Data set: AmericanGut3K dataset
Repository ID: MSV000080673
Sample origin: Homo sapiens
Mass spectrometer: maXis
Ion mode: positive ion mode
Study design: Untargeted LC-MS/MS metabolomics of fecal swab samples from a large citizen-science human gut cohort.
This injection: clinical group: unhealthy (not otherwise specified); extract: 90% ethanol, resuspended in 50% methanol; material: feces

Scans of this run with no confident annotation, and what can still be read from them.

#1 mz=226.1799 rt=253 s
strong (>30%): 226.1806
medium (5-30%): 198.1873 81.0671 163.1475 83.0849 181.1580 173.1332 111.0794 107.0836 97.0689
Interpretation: Ion formula C13H24NO2+; adduct and structure open.

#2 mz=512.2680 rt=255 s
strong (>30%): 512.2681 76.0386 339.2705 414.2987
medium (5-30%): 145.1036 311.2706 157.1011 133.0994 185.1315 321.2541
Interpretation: [M+H]+ of C26H41NO7S; a weak lead is CC(CCC(=O)NCC(=O)O)C1CCC2C3CC=C4CC(OS(=O)(=O)O)CCC4(C)C3CCC12C or something close to it.
Fragment ions: 76.0386: C2H6NO2+; 145.1036: C8H17S+; 157.1011: C12H13+; 185.1315: C14H17+; 311.2706: C23H35+; 321.2541: C24H33+; 339.2705: C21H39OS+; 414.2987: C26H40NO3+; 512.2681: precursor
Ranked candidates: CC(CCC(=O)NCC(=O)O)C1CCC2C3CC=C4CC(OS(=O)(=O)O)CCC4(C)C3CCC12C as [M+H]+ (40%); CC(CCC(=O)NCC(=O)O)C1CCC2C3C(O)CC4CC(OS(=O)(=O)O)CCC4(C)C3CCC12C as [M+H-H2O]+ (7%); none of these (53%)

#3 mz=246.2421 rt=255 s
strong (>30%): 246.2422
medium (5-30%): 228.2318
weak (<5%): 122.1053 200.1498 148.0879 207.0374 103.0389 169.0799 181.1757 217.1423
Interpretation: Ion formula C14H32NO2+; adduct and structure open.

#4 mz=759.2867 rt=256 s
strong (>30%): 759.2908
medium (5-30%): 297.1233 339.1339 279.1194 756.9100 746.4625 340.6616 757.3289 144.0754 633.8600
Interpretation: Small ions: 144.0754 C5H10N3O2+.

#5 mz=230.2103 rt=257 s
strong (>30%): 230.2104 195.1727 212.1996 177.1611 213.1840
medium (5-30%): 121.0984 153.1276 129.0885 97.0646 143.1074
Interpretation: Tentative composition C13H28NO2+.
Fragment ions: 97.0646: C6H9O+; 153.1276: C10H17O+; 195.1727: C13H23O+; 212.1996: C13H26NO+; 213.1840: C13H25O2+; 230.2104: precursor

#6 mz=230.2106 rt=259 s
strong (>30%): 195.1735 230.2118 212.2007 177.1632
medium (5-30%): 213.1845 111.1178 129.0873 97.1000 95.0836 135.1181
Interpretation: Tentative composition C13H28NO2+. This scan alone may not settle the call.
Fragment ions: 97.1000: C7H13+; 177.1632: C13H21+; 195.1735: C13H23O+; 212.2007: C13H26NO+; 213.1845: C13H25O2+; 230.2118: precursor

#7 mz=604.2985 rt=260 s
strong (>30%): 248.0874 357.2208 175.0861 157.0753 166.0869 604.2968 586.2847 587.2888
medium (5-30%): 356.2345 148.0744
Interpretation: Neutral losses: H2O to 586.2847. Small ions: 157.0753 C10H9N2+.

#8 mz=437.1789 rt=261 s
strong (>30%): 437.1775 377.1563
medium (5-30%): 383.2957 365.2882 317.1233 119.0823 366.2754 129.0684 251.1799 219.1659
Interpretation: Tentative composition C20H30NaO9+. This scan alone may not settle the call.

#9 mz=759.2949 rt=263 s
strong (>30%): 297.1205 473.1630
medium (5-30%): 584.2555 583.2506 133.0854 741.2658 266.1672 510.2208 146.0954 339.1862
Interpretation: Small ions: 146.0954 C10H12N+.

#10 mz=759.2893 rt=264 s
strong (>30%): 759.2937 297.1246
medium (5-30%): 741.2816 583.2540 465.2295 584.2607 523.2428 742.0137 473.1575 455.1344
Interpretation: Formula candidates: C38H45F2N2O12+ (91% of fragment height); C44H43N2O10+ (87% of fragment height). If right, neutral C38H44F2N2O12, [M+H]+. Neutral losses: C6H8O6 to 583.2540.

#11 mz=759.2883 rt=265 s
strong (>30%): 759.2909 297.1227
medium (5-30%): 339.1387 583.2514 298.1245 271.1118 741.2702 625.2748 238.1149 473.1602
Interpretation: Formula candidates: C42H44N2NaO10+ (88% of fragment height). Neutral losses: C6H8O6 to 583.2514.

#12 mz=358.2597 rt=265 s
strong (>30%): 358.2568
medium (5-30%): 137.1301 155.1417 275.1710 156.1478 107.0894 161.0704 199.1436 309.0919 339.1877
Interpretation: Small ions: 156.1478 C8H18N3+.

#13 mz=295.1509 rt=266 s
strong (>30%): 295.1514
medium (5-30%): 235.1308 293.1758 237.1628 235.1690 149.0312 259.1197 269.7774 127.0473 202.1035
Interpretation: Tentative composition C14H24NaO5+. This scan alone may not settle the call.

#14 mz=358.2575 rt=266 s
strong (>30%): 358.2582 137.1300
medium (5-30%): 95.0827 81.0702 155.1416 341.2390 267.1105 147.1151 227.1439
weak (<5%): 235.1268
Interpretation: Small ions: 81.0702 C6H9+.

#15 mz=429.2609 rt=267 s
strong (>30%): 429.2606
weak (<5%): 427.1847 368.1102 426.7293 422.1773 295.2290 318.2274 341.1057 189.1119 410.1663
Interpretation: Tentative composition C24H38NaO5+. This scan alone may not settle the call.

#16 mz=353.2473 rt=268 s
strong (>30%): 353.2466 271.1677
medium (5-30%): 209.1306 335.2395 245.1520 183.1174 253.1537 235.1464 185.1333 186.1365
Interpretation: Tentative composition C24H33O2+. This scan alone may not settle the call.

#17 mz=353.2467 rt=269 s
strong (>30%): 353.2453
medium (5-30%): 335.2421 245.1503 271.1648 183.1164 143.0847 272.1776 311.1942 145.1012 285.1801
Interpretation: Tentative composition C24H33O2+. This scan alone may not settle the call.

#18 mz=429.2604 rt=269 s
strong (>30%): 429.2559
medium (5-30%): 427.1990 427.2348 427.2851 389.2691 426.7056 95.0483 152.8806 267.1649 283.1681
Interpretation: Tentative composition C24H38NaO5+. This scan alone may not settle the call.

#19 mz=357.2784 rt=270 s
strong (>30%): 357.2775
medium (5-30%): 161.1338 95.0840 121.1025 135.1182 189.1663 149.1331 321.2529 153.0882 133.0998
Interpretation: Ion formula C24H37O2+; adduct and structure open.

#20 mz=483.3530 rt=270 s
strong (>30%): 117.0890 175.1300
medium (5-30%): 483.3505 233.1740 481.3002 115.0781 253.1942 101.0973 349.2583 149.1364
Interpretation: Tentative composition C24H51O9+. This scan alone may not settle the call. Much of the strong signal is not assigned to this ion.

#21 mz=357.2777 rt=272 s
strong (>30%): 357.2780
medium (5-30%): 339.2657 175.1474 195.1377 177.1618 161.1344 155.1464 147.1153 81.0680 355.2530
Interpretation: Ion formula C24H37O2+; adduct and structure open.

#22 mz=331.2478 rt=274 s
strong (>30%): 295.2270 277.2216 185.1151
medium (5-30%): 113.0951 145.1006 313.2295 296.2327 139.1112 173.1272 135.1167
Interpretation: Tentative composition C18H35O5+.
Fragment ions: 113.0951: C7H13O+; 135.1167: C10H15+; 139.1112: C9H15O+; 145.1006: C11H13+; 295.2270: C18H31O3+

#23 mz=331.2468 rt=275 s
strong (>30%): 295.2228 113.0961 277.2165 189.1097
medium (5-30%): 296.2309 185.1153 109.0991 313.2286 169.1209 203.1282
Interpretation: Tentative composition C18H35O5+. This scan alone may not settle the call.

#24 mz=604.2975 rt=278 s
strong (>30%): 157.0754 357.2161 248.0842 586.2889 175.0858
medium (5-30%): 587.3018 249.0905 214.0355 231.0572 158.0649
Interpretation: Formula candidates: C32H43N3NaO7+ (81% of fragment height). Small ions: 157.0754 C10H9N2+.

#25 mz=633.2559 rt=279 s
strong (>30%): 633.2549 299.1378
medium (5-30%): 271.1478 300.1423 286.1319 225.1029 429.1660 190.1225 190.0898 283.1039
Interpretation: Tentative composition C33H37N4O9+. The call may need more than this one scan.
Fragment ions: 190.1225: C12H16NO+; 286.1319: C19H16N3+; 299.1378: C17H19N2O3+; 633.2549: precursor

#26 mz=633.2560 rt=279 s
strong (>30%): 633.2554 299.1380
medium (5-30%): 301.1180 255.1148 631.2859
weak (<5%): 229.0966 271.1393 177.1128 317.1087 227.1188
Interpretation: Tentative composition C33H37N4O9+. The call may need more than this one scan.
Fragment ions: 229.0966: C13H13N2O2+; 255.1148: C20H15+; 271.1393: C11H19N4O4+; 299.1380: C17H19N2O3+; 301.1180: C16H17N2O4+; 317.1087: C11H17N4O7+; 633.2554: precursor

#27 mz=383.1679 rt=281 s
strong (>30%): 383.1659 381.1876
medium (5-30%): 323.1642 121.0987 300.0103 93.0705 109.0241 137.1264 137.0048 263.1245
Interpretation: Tentative composition C17H28NaO8+. This scan alone may not settle the call.

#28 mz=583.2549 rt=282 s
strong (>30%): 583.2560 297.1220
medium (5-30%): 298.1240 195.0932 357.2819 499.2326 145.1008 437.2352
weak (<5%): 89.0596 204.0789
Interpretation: Tentative composition C33H35N4O6+.
Fragment ions: 145.1008: C11H13+; 204.0789: C15H10N+; 297.1220: C17H17N2O3+; 499.2326: C29H31N4O4+; 583.2560: precursor

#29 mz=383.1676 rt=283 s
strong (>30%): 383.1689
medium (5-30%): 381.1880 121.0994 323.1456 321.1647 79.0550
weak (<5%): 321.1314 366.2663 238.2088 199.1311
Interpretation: Neutral losses: C2H4O2 to 323.1456.

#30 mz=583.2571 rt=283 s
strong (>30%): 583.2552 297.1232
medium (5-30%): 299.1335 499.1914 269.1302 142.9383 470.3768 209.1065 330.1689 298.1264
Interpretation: Tentative composition C33H35N4O6+.
Fragment ions: 209.1065: C14H13N2+; 269.1302: C21H17+; 297.1232: C17H17N2O3+; 299.1335: C12H19N4O5+; 330.1689: C19H24NO4+; 583.2552: precursor
